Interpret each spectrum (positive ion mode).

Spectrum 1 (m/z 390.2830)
++++ (over 50%): m/z 149.0235 [C8H5O3+]
+++ (20 to 50%): m/z 104.0706
++ (5 to 20%): m/z 71.0860 [C5H11+] / 81.0700 [C6H9+] / 107.0855 [C8H11+] / 130.0654 / 161.0600 [C10H9O2+] / 285.1120 / 291.1954 [C18H27O3+ (loss of C2H13NO3)] / 353.2472
Assignment: Ion formula probably C20H40NO6+. A better scan would help confirm this. (p = 0.74). tR 3.1 min.

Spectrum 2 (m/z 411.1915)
++++ (over 50%): m/z 177.0547 [C10H9O3+ feruloyl acylium]
+++ (20 to 50%): m/z 145.0284 [C9H5O2+] / 147.0440 [C9H7O2+ coumaroyl acylium] / 235.1441 [C13H19N2O2+ (piece *NCCCCNC(=O)C=Cc1ccc(O)cc1)] / 265.1544 [C14H21N2O3+]
++ (5 to 20%): m/z 178.0580 / 218.1178 [C13H16NO2+ (piece *CCCCNC(=O)C=Cc1ccc(O)cc1)]
+ (up to 5%): m/z 72.0811 / 89.1074 [C4H13N2+] / 236.1475
Assignment: [M+H]+ of C23H26N2O5, probably COc1cc(C=CC(=O)NCCCCNC(=O)C=Cc2ccc(O)cc2)ccc1O. (p = 0.72). tR 3.2 min.
Ranked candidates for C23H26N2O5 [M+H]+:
- COc1cc(C=CC(=O)NCCCCNC(=O)C=Cc2ccc(O)cc2)ccc1O: 72%
- Coumaroyl feruloylputrescine, COc1cc(C=CC(=O)N(CCCCN)C(=O)C=Cc2ccc(O)cc2)ccc1O: 4%
- other: 24%

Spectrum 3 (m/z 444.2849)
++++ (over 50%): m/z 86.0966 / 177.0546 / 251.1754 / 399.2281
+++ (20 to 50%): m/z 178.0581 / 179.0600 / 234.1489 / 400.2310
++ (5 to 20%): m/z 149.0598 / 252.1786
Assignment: Losses from the precursor: C2H7N to 399.2281. By mass alone: 86.0966 C5H12N+. Commonly read as 86.0966 (leucine or isoleucine immonium), though other structures fit. No confident formula. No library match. tR 3.2 min.

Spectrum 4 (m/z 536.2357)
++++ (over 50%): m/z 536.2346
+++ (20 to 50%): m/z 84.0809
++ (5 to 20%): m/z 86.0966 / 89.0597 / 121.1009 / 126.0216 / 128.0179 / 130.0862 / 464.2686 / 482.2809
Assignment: By mass alone: 121.1009 C9H13+, 89.0597 C4H9O2+, 86.0966 C5H12N+, 84.0809 C5H10N+. Commonly read as 89.0597 (polyethylene glycol unit), 84.0809 (lysine or pipecolate immonium), though other structures fit. No confident formula. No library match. tR 3.2 min.

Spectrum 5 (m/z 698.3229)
++++ (over 50%): m/z 450.1691 [C21H28N3O6S+]
+++ (20 to 50%): m/z 301.1537 / 451.1721
++ (5 to 20%): m/z 70.0654 [C4H8N+] / 180.1021 [C10H14NO2+] / 283.1431 / 284.1508 / 325.1535 / 573.2352 [C28H37N4O7S+] / 698.3260 [C35H48N5O8S+ precursor]
Assignment: Ion C35H48N5O8S+, likely [M+H]+ of C35H47N5O8S; structure open. (p = 0.83). tR 3.2 min.

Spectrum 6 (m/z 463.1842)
++++ (over 50%): m/z 463.1838 [C24H28N2NaO6+ precursor]
++ (5 to 20%): m/z 126.0219 / 193.0858 [C11H13O3+] / 319.2414 / 337.2519
+ (up to 5%): m/z 199.1481 [C15H19+] / 208.0639 [C13H8N2O+•] / 209.1325 [C16H17+] / 213.1640 [C16H21+] / 227.1434 [C16H19O+]
Assignment: Tentatively Diferuloyl putrescine, COc1cc(C=CC(=O)NCCCCNC(=O)C=Cc2ccc(O)c(OC)c2)ccc1O (C24H28N2O6, [M+Na]+). A better scan would help confirm this. (p = 0.61). tR 3.2 min.
Ranked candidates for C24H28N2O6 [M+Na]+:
- Diferuloyl putrescine, COc1cc(C=CC(=O)NCCCCNC(=O)C=Cc2ccc(O)c(OC)c2)ccc1O: 61%
- COc1ccc(C=CC(=O)NCCCCNC(=O)C=Cc2ccc(OC)c(O)c2)cc1O: 4%
- other: 35%

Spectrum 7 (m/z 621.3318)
++++ (over 50%): m/z 373.1759 [C20H25N2O5+]
+++ (20 to 50%): m/z 374.1793 / 464.2195 / 465.2249 [C28H33O6+]
++ (5 to 20%): m/z 137.0598 [C8H9O2+] / 148.0037 / 166.0862 [C9H12NO2+] / 299.1379 [C17H19N2O3+] / 339.1338 [C19H19N2O4+] / 589.3014 [C33H41N4O6+ (loss of CH4O)]
Assignment: Ion formula probably C34H45N4O7+. (p = 0.74). tR 3.2 min.

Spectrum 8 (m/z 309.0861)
++++ (over 50%): m/z 263.0812 [C16H11N2O2+ (loss of CH2O2)] / 309.0862 [C17H13N2O4+ precursor]
+++ (20 to 50%): m/z 281.0916 [C16H13N2O3+ (loss of CO)]
++ (5 to 20%): m/z 206.0837 / 264.0844 / 282.0949
Assignment: [M+H]+ of C17H12N2O4, probably Flazin, O=C(O)c1cc2c([nH]c3ccccc32)c(-c2ccc(CO)o2)n1. (p = 0.75). tR 3.2 min.
Ranked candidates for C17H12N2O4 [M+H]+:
- Flazin, O=C(O)c1cc2c([nH]c3ccccc32)c(-c2ccc(CO)o2)n1: 75%
- other: 25%

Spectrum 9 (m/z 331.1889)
++++ (over 50%): m/z 211.1118 [C15H15O+] / 267.1741 [C19H23O+ (loss of CH2O2 + H2O)]
+++ (20 to 50%): m/z 268.1772 / 285.1845 [C19H25O2+ (loss of CH2O2)]
++ (5 to 20%): m/z 95.0855 [C7H11+] / 173.0963 [C12H13O+] / 209.1324 [C16H17+] / 219.1381 [C14H19O2+] / 255.1591 [C14H23O4+ (loss of C6H4)] / 331.1921 [C20H27O4+ precursor]
Assignment: Ion C20H27O4+, likely [M+H]+ of C20H26O4; structure open. (p = 0.82). tR 3.2 min.
Ranked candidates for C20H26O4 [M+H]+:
- 15-Hydroxy-7-oxodehydroabietic acid, CC(C)(O)c1ccc2c(c1)C(=O)CC1C(C)(C(=O)O)CCCC21C: 34%
- C=C1C(=O)C23CCC4C(C)(C(=O)O)CCCC4(C)C2=CCC1(O)C3: 9%
- C=C(CO)c1ccc2c(c1)C(O)CC1C(C)(C(=O)O)CCCC21C: 7%
- C=C1C(=O)C23CC1CC=C2C1(C)CCCC(C)(C(=O)O)C1C(O)C3: 4%
- other: 46%

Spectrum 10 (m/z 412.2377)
++++ (over 50%): m/z 81.0701 [C6H9+] / 95.0856 [C7H11+] / 277.2158 / 279.2314
+++ (20 to 50%): m/z 67.0546 [C5H7+] / 70.0654 / 99.0805 [C6H11O+] / 109.1012 [C8H13+] / 151.1116 [C10H15O+] / 412.2368 [C18H38NO7S+ precursor]
Assignment: Composition C18H38NO7S+; not identified further. (p = 0.90). tR 3.3 min.

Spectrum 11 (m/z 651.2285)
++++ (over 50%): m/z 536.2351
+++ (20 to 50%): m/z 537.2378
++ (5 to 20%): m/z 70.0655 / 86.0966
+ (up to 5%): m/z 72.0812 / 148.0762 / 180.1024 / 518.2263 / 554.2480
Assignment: By mass alone: 86.0966 C5H12N+, 70.0655 C4H8N+. No confident formula. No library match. tR 3.3 min.

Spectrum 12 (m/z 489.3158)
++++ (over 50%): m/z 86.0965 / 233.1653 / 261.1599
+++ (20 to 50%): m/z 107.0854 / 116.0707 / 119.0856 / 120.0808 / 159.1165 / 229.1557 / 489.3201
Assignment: By mass alone: 159.1165 C12H15+, 120.0808 C8H10N+, 119.0856 C9H11+, 116.0707 C5H10NO2+, 107.0854 C8H11+, 86.0965 C5H12N+. Commonly read as 120.0808 (phenylalanine immonium), 86.0965 (leucine or isoleucine immonium), though other structures fit. Tentative formulas, best first: C24H45N2O8+ (96% of fragment height). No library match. tR 3.3 min.

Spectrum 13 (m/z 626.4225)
++++ (over 50%): m/z 86.0965 [C5H12N+] / 115.0865 [C5H11N2O+] / 227.1758 [C12H23N2O2+] / 626.4244 [C30H56N7O7+ precursor]
+++ (20 to 50%): m/z 70.0654 [C4H8N+] / 185.1287 [C9H17N2O2+] / 199.1808 [C11H23N2O+] / 216.1339 [C9H18N3O3+] / 298.2126 [C15H28N3O3+] / 476.2825 [C19H38N7O7+]
Assignment: Ion formula probably C30H56N7O7+. (p = 0.74). tR 3.3 min.

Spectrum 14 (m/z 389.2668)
++++ (over 50%): m/z 104.0706
+++ (20 to 50%): m/z 81.0701 [C6H9+] / 86.0601 / 107.0856 [C8H11+] / 228.0472 / 353.2458 [C24H33O2+ (loss of 2 H2O)] / 371.2549
++ (5 to 20%): m/z 95.0854 [C7H11+] / 121.1013 [C9H13+] / 147.1169 [C11H15+]
Assignment: Composition C24H37O4+; not identified further. (p = 0.91). tR 3.3 min.

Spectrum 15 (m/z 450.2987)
++++ (over 50%): m/z 110.0713 [C5H8N3+] / 450.2964 [C24H40N3O5+ precursor]
+++ (20 to 50%): m/z 156.0768 [C6H10N3O2+] / 404.2907 [C23H38N3O3+ (loss of CH2O2)]
++ (5 to 20%): m/z 81.0702 [C6H9+] / 95.0606 [C5H7N2+] / 99.0807 [C6H11O+] / 137.0597 [C8H9O2+] / 287.0900 / 353.1995 [C22H27NO3+•]
Assignment: Ion formula probably C24H40N3O5+. (p = 0.58). tR 3.3 min.

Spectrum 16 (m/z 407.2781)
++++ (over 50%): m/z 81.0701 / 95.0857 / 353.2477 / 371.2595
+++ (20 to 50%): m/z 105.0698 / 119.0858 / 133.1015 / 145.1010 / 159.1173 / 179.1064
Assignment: Losses from the precursor: 3 H2O to 353.2477. By mass alone: 159.1173 C12H15+, 145.1010 C11H13+, 133.1015 C10H13+, 119.0858 C9H11+, 105.0698 C8H9+, 95.0857 C7H11+, 81.0701 C6H9+. No confident formula. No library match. tR 3.3 min.

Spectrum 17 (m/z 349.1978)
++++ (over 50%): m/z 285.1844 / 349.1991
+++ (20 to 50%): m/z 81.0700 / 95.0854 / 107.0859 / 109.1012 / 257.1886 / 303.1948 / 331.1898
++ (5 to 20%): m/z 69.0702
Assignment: By mass alone: 109.1012 C8H13+, 107.0859 C8H11+, 95.0854 C7H11+, 81.0700 C6H9+, 69.0702 C5H9+. No confident formula. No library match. tR 3.3 min.

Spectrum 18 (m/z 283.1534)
++++ (over 50%): m/z 151.0390 [C8H7O3+] / 193.0858 [C11H13O3+ (loss of C4H10O2)] / 205.0860 [C12H13O3+ (loss of C3H10O2)] / 247.1324 [C15H19O3+ (loss of 2 H2O)]
++ (5 to 20%): m/z 107.0492 [C7H7O+] / 161.0963 [C11H13O+] / 175.0753 / 194.0889 / 206.0896 / 248.1365
Assignment: Ion C15H23O5+, likely [M+H]+ of C15H22O5; structure open. (p = 0.87). tR 3.3 min.

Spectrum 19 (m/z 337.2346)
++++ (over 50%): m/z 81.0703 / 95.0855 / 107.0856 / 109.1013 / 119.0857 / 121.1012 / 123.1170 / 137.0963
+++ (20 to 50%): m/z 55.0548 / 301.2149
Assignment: Losses from the precursor: 2 H2O to 301.2149. By mass alone: 123.1170 C9H15+, 121.1012 C9H13+, 119.0857 C9H11+, 109.1013 C8H13+, 107.0856 C8H11+, 95.0855 C7H11+, 81.0703 C6H9+, 55.0548 C4H7+. No confident formula. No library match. tR 3.3 min.

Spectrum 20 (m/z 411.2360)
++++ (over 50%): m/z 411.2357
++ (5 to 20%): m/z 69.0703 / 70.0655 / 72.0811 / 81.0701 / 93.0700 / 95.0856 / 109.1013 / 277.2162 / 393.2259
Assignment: Losses from the precursor: H2O to 393.2259. By mass alone: 109.1013 C8H13+, 95.0856 C7H11+, 93.0700 C7H9+, 81.0701 C6H9+, 72.0811 C4H10N+, 70.0655 C4H8N+, 69.0703 C5H9+. Commonly read as 70.0655 (proline immonium), though other structures fit. No confident formula. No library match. tR 3.3 min.

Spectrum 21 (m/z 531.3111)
++++ (over 50%): m/z 126.0220 [C2H8NO3S+]
+++ (20 to 50%): m/z 496.2718 [C26H42NO6S+ (loss of H2O + NH3)]
++ (5 to 20%): m/z 89.0600 / 133.0859 / 335.2373 / 353.2469 / 371.2580 [C24H35O3+] / 460.2532 [C26H38NO4S+ (loss of H9NO3)] / 478.2636 [C26H40NO5S+ (loss of 2 H2O + NH3)] / 497.2768
Assignment: Ion formula probably C26H47N2O7S+. (p = 0.67). tR 3.3 min.
Ranked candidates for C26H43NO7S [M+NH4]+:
- CC(CCC(=O)NCCS(=O)(=O)O)C1CCC2C3C(=O)C(O)C4CC(O)CCC4(C)C3CCC12C (in silico): 14%
- other: 86%

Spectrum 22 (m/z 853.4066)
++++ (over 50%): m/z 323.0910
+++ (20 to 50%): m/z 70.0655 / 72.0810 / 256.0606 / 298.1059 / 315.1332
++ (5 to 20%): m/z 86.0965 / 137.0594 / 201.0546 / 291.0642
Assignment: By mass alone: 86.0965 C5H12N+, 72.0810 C4H10N+, 70.0655 C4H8N+. Commonly read as 86.0965 (leucine or isoleucine immonium), 70.0655 (proline immonium), though other structures fit. No confident formula. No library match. tR 3.3 min.

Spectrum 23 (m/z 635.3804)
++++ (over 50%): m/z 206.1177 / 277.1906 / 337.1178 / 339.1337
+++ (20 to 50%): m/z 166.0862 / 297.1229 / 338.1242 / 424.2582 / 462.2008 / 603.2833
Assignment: No confident formula. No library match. tR 3.4 min.

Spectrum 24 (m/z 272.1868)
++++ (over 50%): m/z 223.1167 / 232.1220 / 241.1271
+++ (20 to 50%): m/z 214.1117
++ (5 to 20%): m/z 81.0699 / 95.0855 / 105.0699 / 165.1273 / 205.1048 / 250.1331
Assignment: Ion C14H26NO4+, likely [M+NH4]+ of C14H22O4; structure open. Some main peaks are unassigned, so the spectrum may be mixed. tR 3.4 min.

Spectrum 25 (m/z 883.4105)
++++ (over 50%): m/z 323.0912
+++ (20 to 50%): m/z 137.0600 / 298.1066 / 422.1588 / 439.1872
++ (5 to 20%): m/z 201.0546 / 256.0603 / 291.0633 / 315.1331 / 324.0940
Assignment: No confident formula. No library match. tR 3.4 min.

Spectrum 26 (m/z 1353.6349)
++++ (over 50%): m/z 109.0285 [C6H5O2+] / 127.0390 [C6H7O3+]
+++ (20 to 50%): m/z 85.0285 [C4H5O2+] / 97.0285 [C5H5O2+] / 141.0181 [C6H5O4+] / 169.0497 [C8H9O4+] / 187.0601 [C8H11O5+]
++ (5 to 20%): m/z 81.0337 [C5H5O+] / 247.0812 [C10H15O7+] / 421.3458 [C30H45O+]
Assignment: Ion formula probably C63H101O31+. (p = 0.78). tR 3.4 min.

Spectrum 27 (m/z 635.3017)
++++ (over 50%): m/z 297.1235 [C17H17N2O3+] / 337.1178 [C19H17N2O4+] / 339.1340 [C19H19N2O4+] / 462.2003
+++ (20 to 50%): m/z 148.0042 / 166.0866 [C9H12NO2+] / 206.1179 [C12H16NO2+] / 338.1241 / 536.2343 [C33H32N2O5+•] / 603.2786 [C33H39N4O7+ (loss of CH4O)]
Assignment: Ion C34H43N4O8+, likely [M+H]+ of C34H42N4O8; structure open. (p = 0.88). tR 3.4 min.
Ranked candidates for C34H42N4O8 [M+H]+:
- CCC1=C(C)C(Cc2[nH]c(C3c4[nH]c(CC5NC(=O)C(C)=C5CCO)c(C)c4C(=O)C3C(=O)OC)c(CCC(=O)O)c2C)NC1=O (in silico): 12%
- other: 88%

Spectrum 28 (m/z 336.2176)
++++ (over 50%): m/z 85.0286 [C4H5O2+]
+++ (20 to 50%): m/z 147.1167 [C11H15+] / 336.2163 [C19H30NO4+ precursor]
++ (5 to 20%): m/z 81.0701 [C6H9+] / 93.0701 [C7H9+] / 95.0856 [C7H11+] / 107.0856 [C8H11+] / 119.0854 [C9H11+] / 133.1013 [C10H13+] / 135.0799 [C9H11O+]
Assignment: Ion formula probably C19H30NO4+. (p = 0.80). tR 3.4 min.

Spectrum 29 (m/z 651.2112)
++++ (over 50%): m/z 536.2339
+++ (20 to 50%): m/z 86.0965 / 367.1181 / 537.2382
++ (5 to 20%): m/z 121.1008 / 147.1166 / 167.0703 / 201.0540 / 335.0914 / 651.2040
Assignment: By mass alone: 147.1166 C11H15+, 121.1008 C9H13+, 86.0965 C5H12N+. Commonly read as 86.0965 (leucine or isoleucine immonium), though other structures fit. No confident formula. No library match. tR 3.4 min.

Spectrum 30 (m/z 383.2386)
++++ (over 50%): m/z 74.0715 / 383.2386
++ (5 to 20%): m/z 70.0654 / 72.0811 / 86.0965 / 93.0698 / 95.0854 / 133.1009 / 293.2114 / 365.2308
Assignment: By mass alone: 133.1009 C10H13+, 95.0854 C7H11+, 93.0698 C7H9+, 86.0965 C5H12N+, 74.0715 C2H8N3+, 72.0811 C4H10N+, 70.0654 C4H8N+. Tentative formulas, best first: C17H31N6O4+ (87% of fragment height). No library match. tR 3.4 min.

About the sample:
Source: Mus musculus
MS platform: Q Exactive
Study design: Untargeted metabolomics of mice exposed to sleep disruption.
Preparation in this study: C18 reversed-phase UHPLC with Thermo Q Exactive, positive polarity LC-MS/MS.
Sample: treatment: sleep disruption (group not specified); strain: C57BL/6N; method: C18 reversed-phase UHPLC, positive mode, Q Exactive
Dataset: ONR MouseStudy
Tags: Sleep disruption
